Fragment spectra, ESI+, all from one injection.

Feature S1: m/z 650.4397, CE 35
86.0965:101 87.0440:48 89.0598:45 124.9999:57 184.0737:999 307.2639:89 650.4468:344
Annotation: Tentatively the lipid PC 25:1;O (C33H65NO9P, [M]+). It comes off at 151 s.
Peak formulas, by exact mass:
  m/z 307.2639 C20H35O2+
  m/z 184.0737 C5H15NO4P+
  m/z 124.9999 C2H6O4P+
  m/z 87.0440 C4H7O2+
  m/z 86.0965 C5H12N+

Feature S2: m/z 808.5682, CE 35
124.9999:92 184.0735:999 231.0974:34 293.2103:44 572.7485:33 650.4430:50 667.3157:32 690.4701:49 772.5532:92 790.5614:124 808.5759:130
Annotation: C42H83NO11P+; most likely C42H82NO11P as [M+H]+. No structure assigned. It comes off at 152 s.
Possible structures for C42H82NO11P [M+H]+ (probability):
  CCCCCCCCCCCCCCCC(=O)OCC(COP(=O)([O-])OCC[N+](C)(C)C)OC(=O)CCCCCCCC1OOC(CCCCCCCC)O1 0.44
  none of these 0.56
Peak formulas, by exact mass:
  m/z 808.5759 C42H83NO11P+ precursor
  m/z 790.5614 C42H81NO10P+ (loss of H2O)
  m/z 690.4701 C36H69NO9P+
  m/z 293.2103 C18H29O3+
  m/z 184.0735 C5H15NO4P+
  m/z 124.9999 C2H6O4P+

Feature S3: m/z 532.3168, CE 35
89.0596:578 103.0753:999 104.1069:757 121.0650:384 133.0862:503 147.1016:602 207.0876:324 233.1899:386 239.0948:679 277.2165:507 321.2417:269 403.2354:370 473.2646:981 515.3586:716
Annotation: Tentatively the lipid LPC O-17:1 (C25H52NO6P, [M+K]+). Another ion of the same compound would help confirm this. It comes off at 152 s.
Peak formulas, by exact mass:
  m/z 277.2165 C18H29O2+
  m/z 233.1899 C16H25O+
  m/z 147.1016 C7H15O3+
  m/z 121.0650 C8H9O+
  m/z 104.1069 C5H14NO+
  m/z 103.0753 C5H11O2+

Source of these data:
Sample origin: Homo sapiens
Instrument: Obitrap ID-X Tribrid
Sample metadata: decomposition stage: Fresh; time: 2-10 days (fresh, pre-placement); material: tibial bone; clinical group: deceased body donor; method: reversed-phase C18, positive ESI, lipidomics
Study: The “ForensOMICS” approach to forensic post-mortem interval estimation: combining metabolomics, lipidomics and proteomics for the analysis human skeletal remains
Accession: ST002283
